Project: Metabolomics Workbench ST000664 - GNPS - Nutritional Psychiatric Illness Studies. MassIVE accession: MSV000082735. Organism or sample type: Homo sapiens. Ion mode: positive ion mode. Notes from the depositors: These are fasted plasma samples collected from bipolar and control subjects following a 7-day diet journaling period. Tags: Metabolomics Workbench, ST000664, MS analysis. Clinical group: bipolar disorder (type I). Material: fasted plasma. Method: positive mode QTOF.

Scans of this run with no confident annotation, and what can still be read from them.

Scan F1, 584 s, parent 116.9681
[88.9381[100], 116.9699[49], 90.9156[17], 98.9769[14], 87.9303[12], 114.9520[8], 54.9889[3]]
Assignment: Likely inorganic or metal-containing ion.

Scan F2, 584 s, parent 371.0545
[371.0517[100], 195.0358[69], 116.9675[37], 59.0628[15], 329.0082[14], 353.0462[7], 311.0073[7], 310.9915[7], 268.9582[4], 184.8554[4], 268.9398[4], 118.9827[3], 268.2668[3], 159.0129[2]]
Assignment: Likely metal adduct ion.

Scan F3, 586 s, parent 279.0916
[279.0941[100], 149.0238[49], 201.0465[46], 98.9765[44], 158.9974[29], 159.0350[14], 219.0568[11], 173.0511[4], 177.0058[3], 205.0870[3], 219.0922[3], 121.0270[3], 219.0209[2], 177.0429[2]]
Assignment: The ion is C18H16OP+.

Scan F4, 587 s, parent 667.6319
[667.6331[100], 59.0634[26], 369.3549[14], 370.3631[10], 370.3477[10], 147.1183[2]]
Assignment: Ion formula probably C41H83N2O4+. This ion alone may not settle the call.

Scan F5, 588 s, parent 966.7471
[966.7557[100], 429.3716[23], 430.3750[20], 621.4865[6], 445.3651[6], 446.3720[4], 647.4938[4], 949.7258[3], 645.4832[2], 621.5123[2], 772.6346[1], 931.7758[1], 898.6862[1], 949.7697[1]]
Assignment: C63H100NO6+; most likely C63H96O6 as [M+NH4]+. No structure assigned.
Fragment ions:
- m/z 966.7557 precursor
- m/z 949.7258 C63H97O6+ (loss of NH3)
- m/z 772.6346 C55H82NO+
- m/z 647.4938 C42H65NO4+•
- m/z 621.5123 C38H69O6+
- m/z 621.4865 C41H65O4+
- m/z 445.3651 C29H49O3+
- m/z 429.3716 C29H49O2+

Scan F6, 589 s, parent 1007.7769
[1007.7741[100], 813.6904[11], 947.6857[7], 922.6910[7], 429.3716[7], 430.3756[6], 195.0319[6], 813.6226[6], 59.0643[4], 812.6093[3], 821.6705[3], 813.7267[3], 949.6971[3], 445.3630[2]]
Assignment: Ion formula probably C65H103N2O6+. This ion alone may not settle the call.
Fragment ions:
- m/z 1007.7741 precursor
- m/z 949.6971 C61H93N2O6+ (loss of C4H10)
- m/z 922.6910 C60H92NO6+ (loss of C5H11N)
- m/z 821.6705 C53H89O6+
- m/z 813.6226 C53H83NO5+•
- m/z 812.6093 C52H80N2O5+•
- m/z 445.3630 C24H49N2O5+

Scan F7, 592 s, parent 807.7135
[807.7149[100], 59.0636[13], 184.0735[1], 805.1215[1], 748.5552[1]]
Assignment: Ion formula probably C49H95N2O6+. This ion alone may not settle the call.

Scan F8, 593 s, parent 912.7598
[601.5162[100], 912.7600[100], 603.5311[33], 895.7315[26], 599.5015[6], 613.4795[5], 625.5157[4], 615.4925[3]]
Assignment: Ion formula probably C57H102NO7+.
Fragment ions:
- m/z 912.7600 precursor
- m/z 613.4795 C39H65O5+
- m/z 603.5311 C39H71O4+
- m/z 601.5162 C39H69O4+
- m/z 599.5015 C39H67O4+
